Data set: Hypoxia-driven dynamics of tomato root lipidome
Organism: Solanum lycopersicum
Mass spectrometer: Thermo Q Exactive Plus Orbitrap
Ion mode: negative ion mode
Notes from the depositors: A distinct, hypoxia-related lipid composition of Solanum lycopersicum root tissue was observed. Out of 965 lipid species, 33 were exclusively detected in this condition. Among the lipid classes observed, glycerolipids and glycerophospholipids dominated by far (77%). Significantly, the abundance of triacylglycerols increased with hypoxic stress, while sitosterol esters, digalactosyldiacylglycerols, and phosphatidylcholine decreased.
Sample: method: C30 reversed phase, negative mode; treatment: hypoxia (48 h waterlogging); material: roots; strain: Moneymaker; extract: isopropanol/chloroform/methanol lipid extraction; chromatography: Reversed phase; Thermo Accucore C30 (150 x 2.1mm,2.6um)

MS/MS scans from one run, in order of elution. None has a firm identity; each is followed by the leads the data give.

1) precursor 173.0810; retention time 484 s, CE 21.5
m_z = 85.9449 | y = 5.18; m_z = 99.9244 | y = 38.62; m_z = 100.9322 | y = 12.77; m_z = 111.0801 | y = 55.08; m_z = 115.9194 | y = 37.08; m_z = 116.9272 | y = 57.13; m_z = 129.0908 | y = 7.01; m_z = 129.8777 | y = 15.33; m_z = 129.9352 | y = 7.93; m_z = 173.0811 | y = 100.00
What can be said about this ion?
Likely inorganic or metal-containing ion. Confidence 0.80.

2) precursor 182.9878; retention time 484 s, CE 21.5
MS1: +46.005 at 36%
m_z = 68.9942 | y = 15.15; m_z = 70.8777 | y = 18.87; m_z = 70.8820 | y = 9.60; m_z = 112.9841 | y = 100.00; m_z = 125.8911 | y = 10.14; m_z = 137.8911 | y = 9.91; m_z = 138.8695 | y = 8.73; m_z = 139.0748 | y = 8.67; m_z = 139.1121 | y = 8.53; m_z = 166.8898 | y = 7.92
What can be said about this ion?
Likely inorganic or metal-containing ion. Confidence 0.80.

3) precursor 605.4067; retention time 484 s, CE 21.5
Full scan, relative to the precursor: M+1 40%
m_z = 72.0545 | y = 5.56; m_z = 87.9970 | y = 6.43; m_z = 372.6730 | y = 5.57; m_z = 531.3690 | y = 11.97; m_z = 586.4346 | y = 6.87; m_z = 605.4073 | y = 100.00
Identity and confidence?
Best ion formula, uncertain: C35H57O8-. This scan alone may not settle the call.

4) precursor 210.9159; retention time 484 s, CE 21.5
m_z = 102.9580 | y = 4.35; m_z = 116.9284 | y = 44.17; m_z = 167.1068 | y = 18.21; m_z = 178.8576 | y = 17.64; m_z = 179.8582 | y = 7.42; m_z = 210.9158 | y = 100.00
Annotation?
Likely inorganic or metal-containing ion. Confidence 0.80.

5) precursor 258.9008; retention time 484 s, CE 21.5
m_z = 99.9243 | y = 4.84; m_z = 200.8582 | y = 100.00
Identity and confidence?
Likely inorganic or metal-containing ion. This scan alone may not settle the call. Confidence 0.78.

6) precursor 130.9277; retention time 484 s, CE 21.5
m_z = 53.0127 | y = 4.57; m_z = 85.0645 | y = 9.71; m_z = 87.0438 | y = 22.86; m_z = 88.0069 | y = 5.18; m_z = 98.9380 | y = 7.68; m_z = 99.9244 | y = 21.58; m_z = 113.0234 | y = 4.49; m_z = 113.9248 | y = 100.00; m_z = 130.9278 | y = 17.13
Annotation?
Likely inorganic or metal-containing ion. Confidence 0.80.

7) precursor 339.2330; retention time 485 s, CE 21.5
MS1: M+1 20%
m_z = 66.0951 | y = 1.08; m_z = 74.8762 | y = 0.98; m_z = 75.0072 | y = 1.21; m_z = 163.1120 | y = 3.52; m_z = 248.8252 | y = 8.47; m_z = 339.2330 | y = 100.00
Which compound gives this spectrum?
The ion is C23H31O2-.

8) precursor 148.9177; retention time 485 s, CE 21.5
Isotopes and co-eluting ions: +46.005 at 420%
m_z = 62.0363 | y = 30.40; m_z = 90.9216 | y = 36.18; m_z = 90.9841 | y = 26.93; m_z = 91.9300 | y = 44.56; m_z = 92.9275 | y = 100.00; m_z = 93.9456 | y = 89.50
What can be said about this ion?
Likely inorganic or metal-containing ion. Confidence 0.80.

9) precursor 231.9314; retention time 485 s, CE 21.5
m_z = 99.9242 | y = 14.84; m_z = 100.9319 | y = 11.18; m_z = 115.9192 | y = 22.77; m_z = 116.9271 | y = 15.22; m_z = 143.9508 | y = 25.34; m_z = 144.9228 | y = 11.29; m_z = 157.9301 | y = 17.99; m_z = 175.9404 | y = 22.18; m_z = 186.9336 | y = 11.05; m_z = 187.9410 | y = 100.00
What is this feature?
Likely inorganic or metal-containing ion. Confidence 0.80.

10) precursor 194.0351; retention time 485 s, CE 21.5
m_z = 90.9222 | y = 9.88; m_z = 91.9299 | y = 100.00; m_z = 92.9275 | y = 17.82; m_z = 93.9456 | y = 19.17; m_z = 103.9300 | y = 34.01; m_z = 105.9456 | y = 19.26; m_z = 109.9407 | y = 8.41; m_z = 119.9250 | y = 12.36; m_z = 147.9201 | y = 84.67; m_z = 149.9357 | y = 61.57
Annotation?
Likely inorganic or metal-containing ion. Confidence 0.80. The spectrum may be mixed.

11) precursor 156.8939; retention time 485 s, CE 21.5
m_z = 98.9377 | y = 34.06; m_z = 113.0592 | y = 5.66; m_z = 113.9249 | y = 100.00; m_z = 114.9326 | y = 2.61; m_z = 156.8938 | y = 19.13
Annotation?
Likely inorganic or metal-containing ion. Confidence 0.80. The spectrum may be mixed.

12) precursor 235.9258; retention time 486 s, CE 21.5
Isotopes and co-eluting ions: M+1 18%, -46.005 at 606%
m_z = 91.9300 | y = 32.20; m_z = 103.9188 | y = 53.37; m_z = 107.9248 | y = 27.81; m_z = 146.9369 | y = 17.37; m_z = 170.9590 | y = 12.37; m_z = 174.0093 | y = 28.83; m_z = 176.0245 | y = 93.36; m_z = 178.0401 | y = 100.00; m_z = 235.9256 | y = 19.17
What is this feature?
Likely inorganic or metal-containing ion. This scan alone may not settle the call. Confidence 0.78.

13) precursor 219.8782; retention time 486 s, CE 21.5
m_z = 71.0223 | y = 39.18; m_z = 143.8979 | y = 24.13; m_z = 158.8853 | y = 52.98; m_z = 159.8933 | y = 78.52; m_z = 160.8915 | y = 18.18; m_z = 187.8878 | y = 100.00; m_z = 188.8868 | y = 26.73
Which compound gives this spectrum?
Likely inorganic or metal-containing ion. Confidence 0.80.

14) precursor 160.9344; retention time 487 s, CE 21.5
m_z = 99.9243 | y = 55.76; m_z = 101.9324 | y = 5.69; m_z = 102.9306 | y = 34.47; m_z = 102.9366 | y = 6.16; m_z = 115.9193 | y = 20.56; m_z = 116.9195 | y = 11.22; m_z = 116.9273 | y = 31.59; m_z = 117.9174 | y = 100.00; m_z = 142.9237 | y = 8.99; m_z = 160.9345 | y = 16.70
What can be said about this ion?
Likely inorganic or metal-containing ion. Confidence 0.80. The spectrum may be mixed.

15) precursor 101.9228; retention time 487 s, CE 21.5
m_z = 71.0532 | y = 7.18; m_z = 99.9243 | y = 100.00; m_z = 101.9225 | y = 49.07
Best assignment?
Likely inorganic or metal-containing ion. This scan alone may not settle the call. Confidence 0.78. The spectrum may be mixed.

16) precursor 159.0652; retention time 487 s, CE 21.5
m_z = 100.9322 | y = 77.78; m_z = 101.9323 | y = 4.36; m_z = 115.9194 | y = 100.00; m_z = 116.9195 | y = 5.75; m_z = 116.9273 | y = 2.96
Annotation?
Likely inorganic or metal-containing ion. Confidence 0.80. The spectrum may be mixed.

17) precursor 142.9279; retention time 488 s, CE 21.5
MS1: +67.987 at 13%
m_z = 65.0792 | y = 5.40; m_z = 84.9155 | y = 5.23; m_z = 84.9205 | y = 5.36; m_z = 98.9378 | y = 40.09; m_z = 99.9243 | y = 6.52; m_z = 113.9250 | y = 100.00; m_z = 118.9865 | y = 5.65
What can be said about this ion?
Likely inorganic or metal-containing ion. Confidence 0.80.

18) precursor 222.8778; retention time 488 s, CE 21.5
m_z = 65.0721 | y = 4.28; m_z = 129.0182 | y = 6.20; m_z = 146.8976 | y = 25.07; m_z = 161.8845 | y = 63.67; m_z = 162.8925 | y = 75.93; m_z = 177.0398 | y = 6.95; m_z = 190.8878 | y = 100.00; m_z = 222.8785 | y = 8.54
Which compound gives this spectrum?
Likely inorganic or metal-containing ion. Confidence 0.80.

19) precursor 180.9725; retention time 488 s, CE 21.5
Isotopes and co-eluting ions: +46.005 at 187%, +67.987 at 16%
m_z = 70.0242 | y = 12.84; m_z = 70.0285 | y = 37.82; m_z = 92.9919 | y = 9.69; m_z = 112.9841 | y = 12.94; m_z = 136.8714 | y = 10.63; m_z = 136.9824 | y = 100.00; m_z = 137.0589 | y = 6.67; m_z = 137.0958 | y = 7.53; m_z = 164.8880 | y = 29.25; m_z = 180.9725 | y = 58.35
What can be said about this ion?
Likely inorganic or metal-containing ion. Confidence 0.80.

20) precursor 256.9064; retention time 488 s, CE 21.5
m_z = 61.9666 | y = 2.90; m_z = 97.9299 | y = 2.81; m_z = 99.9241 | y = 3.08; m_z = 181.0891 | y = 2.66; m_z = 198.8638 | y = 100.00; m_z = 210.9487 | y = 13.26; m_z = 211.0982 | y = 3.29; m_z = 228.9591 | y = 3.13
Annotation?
Likely inorganic or metal-containing ion. This scan alone may not settle the call. Confidence 0.78.

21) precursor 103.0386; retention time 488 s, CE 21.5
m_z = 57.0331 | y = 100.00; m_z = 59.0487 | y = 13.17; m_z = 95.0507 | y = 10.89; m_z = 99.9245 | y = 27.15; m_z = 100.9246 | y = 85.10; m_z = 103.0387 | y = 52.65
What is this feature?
Precursor loses CH2O2 to 57.0331. No confident formula. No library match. The spectrum may be mixed.

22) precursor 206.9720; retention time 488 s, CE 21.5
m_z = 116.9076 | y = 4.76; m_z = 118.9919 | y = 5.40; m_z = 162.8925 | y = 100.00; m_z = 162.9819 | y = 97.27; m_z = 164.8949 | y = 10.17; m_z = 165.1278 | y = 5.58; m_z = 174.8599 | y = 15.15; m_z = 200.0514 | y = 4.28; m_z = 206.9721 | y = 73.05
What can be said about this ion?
Likely inorganic or metal-containing ion. Confidence 0.80. The spectrum may be mixed.

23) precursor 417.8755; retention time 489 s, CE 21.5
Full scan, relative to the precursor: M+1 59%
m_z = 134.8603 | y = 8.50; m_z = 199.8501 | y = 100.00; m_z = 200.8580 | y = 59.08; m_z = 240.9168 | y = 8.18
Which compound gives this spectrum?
Likely inorganic or metal-containing ion. Confidence 0.65.

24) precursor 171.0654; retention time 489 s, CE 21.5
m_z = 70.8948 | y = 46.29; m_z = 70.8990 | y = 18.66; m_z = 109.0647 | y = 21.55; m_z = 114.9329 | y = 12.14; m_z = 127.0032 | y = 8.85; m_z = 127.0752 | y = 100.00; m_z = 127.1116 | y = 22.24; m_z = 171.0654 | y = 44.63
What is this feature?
Precursor loses CO2 to 127.0752. No confident formula. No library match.

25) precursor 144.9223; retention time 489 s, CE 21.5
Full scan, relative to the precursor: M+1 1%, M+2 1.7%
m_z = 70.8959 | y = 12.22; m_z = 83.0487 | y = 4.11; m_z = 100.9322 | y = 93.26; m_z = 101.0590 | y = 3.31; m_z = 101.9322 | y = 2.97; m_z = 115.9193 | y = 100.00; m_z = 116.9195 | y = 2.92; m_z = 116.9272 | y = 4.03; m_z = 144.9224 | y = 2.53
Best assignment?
Likely inorganic or metal-containing ion. Confidence 0.80.

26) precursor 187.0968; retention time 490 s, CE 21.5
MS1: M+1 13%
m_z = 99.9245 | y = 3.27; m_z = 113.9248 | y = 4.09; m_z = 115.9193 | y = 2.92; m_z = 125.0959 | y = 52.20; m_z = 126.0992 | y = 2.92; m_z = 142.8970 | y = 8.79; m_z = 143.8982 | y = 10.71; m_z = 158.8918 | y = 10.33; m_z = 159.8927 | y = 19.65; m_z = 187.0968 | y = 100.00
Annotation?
Likely inorganic or metal-containing ion. This scan alone may not settle the call. Confidence 0.78.

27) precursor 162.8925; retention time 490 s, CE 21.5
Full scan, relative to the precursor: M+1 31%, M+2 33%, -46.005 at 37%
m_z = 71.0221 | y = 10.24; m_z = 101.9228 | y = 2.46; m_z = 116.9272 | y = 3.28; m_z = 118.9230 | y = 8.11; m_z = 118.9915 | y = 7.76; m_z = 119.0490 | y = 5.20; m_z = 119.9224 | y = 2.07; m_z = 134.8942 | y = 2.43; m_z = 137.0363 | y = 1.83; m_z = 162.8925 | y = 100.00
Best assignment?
Likely inorganic or metal-containing ion. This scan alone may not settle the call. Confidence 0.78.

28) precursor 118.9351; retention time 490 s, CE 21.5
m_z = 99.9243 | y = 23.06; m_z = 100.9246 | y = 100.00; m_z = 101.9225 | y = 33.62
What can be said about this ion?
Likely inorganic or metal-containing ion. This scan alone may not settle the call. Confidence 0.78. The spectrum may be mixed.

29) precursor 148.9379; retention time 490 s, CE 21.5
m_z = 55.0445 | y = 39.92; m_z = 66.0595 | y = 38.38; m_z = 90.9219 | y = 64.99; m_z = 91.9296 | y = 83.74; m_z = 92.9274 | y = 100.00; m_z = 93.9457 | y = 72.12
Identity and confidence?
Likely inorganic or metal-containing ion. Confidence 0.80. The spectrum may be mixed.

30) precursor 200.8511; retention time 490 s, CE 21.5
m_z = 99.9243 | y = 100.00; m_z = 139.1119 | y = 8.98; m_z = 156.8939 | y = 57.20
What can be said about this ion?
Likely inorganic or metal-containing ion. Confidence 0.80. The spectrum may be mixed.

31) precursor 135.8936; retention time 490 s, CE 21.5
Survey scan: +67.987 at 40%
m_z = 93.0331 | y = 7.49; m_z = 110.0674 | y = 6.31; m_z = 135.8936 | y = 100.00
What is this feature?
Likely inorganic or metal-containing ion. This scan alone may not settle the call. Confidence 0.78.

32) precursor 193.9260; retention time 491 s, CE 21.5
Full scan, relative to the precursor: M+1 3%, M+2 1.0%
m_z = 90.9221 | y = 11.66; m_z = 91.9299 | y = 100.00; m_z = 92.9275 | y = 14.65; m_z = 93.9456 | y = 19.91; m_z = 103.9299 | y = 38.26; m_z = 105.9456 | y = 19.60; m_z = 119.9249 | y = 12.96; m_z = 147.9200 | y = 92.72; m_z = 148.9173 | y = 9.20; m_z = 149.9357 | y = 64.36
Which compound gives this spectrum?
Likely inorganic or metal-containing ion. Confidence 0.80.

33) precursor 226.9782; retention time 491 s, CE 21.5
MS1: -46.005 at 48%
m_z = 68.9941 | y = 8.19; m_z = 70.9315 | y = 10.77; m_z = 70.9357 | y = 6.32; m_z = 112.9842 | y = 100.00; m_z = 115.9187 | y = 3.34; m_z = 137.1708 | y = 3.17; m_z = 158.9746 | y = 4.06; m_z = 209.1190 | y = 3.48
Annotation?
Likely inorganic or metal-containing ion. This scan alone may not settle the call. Confidence 0.78.

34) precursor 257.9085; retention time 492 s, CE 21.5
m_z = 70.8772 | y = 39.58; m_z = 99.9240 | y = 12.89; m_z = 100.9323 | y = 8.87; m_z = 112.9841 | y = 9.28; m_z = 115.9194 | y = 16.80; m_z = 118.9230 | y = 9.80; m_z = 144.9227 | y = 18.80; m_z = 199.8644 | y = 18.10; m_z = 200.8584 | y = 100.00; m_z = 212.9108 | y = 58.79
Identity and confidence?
Likely inorganic or metal-containing ion. Confidence 0.80.
